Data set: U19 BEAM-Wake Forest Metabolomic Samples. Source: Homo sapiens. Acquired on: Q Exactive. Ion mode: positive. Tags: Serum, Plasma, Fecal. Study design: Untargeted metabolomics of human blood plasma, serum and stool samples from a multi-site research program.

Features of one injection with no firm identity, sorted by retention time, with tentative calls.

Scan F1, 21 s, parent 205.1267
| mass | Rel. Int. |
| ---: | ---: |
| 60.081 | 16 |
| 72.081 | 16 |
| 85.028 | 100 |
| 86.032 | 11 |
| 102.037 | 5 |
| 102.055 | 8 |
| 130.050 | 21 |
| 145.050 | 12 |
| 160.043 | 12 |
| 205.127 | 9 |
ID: Composition C9H18NO4+; not identified further. The selected precursor is its M+1 isotope peak.

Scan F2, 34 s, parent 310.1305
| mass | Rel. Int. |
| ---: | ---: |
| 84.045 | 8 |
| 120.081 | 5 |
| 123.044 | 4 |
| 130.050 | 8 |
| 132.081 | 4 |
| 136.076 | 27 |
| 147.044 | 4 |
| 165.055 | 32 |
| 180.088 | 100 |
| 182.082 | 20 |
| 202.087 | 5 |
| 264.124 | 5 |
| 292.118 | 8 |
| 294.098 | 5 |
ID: Small ions: 136.076 C8H10NO+, 130.050 C5H8NO3+, 120.081 C8H10N+, 84.045 C4H6NO+.

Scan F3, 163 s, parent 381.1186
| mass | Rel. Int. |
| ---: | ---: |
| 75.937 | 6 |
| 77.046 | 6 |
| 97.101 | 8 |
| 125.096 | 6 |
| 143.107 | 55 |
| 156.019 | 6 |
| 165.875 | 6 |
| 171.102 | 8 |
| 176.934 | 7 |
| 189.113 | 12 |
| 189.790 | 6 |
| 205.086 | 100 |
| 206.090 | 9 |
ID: Best ion formula, uncertain: C18H21O9+.
Assigned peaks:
97.101: C7H13+
125.096: C8H13O+
143.107: C8H15O2+
171.102: C9H15O3+
205.086: C12H13O3+

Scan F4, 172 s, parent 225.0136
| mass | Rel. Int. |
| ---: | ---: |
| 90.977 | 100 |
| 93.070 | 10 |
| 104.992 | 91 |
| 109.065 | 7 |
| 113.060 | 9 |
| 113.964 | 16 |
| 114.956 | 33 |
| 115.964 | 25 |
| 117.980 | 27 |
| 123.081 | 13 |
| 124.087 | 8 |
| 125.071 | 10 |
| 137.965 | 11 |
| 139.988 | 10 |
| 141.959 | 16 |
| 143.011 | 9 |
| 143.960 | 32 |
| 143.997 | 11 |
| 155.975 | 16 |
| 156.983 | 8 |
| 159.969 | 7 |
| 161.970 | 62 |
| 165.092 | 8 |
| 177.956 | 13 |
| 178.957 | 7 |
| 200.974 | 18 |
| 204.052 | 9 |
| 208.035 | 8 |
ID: Likely inorganic or metal-containing ion.

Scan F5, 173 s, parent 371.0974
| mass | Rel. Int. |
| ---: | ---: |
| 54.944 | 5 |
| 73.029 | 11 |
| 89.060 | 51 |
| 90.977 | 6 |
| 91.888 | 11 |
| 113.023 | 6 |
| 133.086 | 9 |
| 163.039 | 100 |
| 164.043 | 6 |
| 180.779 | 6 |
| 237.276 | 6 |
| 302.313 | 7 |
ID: Best ion formula, uncertain: C16H19O10+.
Assigned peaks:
73.029: C3H5O2+
89.060: C4H9O2+
113.023: C5H5O3+
133.086: C6H13O3+
163.039: C9H7O3+

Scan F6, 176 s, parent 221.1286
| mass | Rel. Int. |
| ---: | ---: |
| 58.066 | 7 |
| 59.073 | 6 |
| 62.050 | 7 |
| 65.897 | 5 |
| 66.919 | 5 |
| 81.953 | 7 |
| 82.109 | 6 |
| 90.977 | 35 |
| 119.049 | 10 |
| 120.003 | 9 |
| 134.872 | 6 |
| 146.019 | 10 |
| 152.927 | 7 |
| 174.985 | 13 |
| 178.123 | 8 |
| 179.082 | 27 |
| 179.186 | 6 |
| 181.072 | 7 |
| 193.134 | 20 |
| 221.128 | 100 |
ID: Best ion formula, uncertain: C12H17N2O2+. This scan alone may not settle the call.

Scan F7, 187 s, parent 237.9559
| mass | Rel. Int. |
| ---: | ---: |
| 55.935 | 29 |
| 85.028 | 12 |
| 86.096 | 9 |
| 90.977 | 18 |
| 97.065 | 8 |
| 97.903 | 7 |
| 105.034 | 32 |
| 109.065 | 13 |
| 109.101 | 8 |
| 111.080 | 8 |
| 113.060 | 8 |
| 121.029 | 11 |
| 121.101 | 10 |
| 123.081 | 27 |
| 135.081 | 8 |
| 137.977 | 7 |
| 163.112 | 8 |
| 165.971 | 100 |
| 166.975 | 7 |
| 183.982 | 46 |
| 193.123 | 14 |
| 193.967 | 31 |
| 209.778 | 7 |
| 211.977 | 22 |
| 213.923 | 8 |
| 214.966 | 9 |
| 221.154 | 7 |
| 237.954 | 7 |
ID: Likely inorganic or metal-containing ion.

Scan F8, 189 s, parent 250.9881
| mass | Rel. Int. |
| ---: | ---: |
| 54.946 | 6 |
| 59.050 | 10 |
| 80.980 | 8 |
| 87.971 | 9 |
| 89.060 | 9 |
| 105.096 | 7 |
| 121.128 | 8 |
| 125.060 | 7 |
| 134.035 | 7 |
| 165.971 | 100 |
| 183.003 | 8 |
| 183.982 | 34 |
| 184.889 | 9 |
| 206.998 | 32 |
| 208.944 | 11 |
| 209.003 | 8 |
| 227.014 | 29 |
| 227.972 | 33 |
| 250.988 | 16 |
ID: Likely inorganic or metal-containing ion. This scan alone may not settle the call.

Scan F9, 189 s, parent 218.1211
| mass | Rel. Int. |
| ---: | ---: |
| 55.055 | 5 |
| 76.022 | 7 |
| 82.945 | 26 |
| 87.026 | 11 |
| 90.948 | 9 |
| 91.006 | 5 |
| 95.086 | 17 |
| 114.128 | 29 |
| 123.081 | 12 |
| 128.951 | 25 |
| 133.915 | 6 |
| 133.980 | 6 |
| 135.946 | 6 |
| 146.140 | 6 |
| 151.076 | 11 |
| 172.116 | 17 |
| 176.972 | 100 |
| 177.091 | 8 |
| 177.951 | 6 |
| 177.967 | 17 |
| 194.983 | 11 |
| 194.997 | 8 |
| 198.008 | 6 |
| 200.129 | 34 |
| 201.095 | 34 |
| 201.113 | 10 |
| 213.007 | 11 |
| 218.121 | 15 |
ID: Composition C10H20NO2S+; not identified further. This scan alone may not settle the call. Much of the strong signal is not assigned to this ion.

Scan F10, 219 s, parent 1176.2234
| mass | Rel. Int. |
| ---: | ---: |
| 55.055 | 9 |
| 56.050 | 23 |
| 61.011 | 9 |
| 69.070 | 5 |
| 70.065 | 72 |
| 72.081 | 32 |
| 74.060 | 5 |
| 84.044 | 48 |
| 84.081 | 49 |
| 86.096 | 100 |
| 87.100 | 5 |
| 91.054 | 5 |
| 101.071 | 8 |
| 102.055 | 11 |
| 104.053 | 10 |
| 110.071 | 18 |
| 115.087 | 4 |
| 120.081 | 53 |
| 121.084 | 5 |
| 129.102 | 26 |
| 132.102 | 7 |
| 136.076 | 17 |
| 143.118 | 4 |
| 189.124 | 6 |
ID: Small ions: 136.076 C8H10NO+, 132.102 C6H14NO2+, 129.102 C6H13N2O+, 120.081 C8H10N+, 110.071 C5H8N3+, 102.055 C4H8NO2+, 101.071 C4H9N2O+, 86.096 C5H12N+, 84.081 C5H10N+, 84.044 C4H6NO+, 72.081 C4H10N+, 70.065 C4H8N+, 56.050 C3H6N+, 55.055 C4H7+.

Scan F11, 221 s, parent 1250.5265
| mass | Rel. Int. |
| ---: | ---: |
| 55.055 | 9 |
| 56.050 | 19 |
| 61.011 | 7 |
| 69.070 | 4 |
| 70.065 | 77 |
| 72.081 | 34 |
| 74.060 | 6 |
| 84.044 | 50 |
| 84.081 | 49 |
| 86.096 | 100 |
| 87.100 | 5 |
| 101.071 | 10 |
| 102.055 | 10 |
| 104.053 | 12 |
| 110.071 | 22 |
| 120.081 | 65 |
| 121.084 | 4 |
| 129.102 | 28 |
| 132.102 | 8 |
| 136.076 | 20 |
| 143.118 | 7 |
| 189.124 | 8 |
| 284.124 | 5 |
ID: Small ions: 143.118 C7H15N2O+, 136.076 C8H10NO+, 132.102 C6H14NO2+, 129.102 C6H13N2O+, 120.081 C8H10N+, 110.071 C5H8N3+, 102.055 C4H8NO2+, 101.071 C4H9N2O+, 86.096 C5H12N+, 84.081 C5H10N+, 84.044 C4H6NO+, 74.060 C3H8NO+, 72.081 C4H10N+, 70.065 C4H8N+, 56.050 C3H6N+, 55.055 C4H7+.

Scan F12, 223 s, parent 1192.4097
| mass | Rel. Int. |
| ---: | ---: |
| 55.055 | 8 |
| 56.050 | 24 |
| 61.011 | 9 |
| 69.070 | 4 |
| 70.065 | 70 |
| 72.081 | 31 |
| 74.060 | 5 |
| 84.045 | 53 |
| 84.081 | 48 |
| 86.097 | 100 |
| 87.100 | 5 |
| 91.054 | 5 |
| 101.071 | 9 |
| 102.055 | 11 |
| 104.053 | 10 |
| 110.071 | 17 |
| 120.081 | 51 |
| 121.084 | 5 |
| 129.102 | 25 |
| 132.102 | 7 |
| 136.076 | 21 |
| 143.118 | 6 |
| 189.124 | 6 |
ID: Small ions: 143.118 C7H15N2O+, 136.076 C8H10NO+, 132.102 C6H14NO2+, 129.102 C6H13N2O+, 120.081 C8H10N+, 110.071 C5H8N3+, 102.055 C4H8NO2+, 101.071 C4H9N2O+, 86.097 C5H12N+, 84.081 C5H10N+, 84.045 C4H6NO+, 72.081 C4H10N+, 70.065 C4H8N+, 56.050 C3H6N+, 55.055 C4H7+.

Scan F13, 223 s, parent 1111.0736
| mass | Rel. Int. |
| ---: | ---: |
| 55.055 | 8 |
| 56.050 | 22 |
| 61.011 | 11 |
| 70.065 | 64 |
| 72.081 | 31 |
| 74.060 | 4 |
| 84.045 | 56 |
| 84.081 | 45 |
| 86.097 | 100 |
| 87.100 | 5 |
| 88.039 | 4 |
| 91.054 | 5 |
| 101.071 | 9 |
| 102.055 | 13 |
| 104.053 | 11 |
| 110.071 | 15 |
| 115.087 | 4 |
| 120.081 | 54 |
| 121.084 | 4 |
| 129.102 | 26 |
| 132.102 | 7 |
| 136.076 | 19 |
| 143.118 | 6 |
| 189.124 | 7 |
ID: Small ions: 143.118 C7H15N2O+, 136.076 C8H10NO+, 132.102 C6H14NO2+, 129.102 C6H13N2O+, 120.081 C8H10N+, 110.071 C5H8N3+, 102.055 C4H8NO2+, 101.071 C4H9N2O+, 91.054 C7H7+, 86.097 C5H12N+, 84.081 C5H10N+, 84.045 C4H6NO+, 72.081 C4H10N+, 70.065 C4H8N+, 56.050 C3H6N+, 55.055 C4H7+.

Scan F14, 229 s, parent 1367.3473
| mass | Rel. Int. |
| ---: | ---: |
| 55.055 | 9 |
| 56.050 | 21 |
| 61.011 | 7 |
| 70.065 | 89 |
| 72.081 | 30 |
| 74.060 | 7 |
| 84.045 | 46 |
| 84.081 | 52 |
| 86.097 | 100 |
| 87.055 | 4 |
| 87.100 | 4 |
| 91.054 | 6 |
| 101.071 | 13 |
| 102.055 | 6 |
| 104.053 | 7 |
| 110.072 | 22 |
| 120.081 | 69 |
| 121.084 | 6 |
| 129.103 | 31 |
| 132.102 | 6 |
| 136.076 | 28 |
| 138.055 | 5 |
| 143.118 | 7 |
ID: Small ions: 143.118 C7H15N2O+, 136.076 C8H10NO+, 132.102 C6H14NO2+, 129.103 C6H13N2O+, 120.081 C8H10N+, 110.072 C5H8N3+, 102.055 C4H8NO2+, 101.071 C4H9N2O+, 91.054 C7H7+, 86.097 C5H12N+, 84.081 C5H10N+, 84.045 C4H6NO+, 74.060 C3H8NO+, 72.081 C4H10N+, 70.065 C4H8N+, 56.050 C3H6N+, 55.055 C4H7+.

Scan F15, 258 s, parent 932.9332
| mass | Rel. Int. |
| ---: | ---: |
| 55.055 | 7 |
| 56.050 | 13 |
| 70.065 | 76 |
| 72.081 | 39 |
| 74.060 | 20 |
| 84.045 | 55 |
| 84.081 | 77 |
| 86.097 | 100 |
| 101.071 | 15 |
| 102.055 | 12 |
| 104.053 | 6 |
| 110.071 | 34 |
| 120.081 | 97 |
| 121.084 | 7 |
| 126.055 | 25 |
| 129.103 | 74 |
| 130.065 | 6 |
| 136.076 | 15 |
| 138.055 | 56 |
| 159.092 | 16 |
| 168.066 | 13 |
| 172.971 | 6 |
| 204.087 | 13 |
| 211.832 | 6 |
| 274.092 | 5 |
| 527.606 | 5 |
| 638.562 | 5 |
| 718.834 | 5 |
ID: Small ions: 168.066 C8H10NO3+, 159.092 C10H11N2+, 138.055 C7H8NO2+, 136.076 C8H10NO+, 130.065 C9H8N+, 129.103 C6H13N2O+, 126.055 C6H8NO2+, 120.081 C8H10N+, 110.071 C5H8N3+, 102.055 C4H8NO2+, 101.071 C4H9N2O+, 86.097 C5H12N+, 84.081 C5H10N+, 84.045 C4H6NO+, 74.060 C3H8NO+, 72.081 C4H10N+, 70.065 C4H8N+, 56.050 C3H6N+, 55.055 C4H7+.
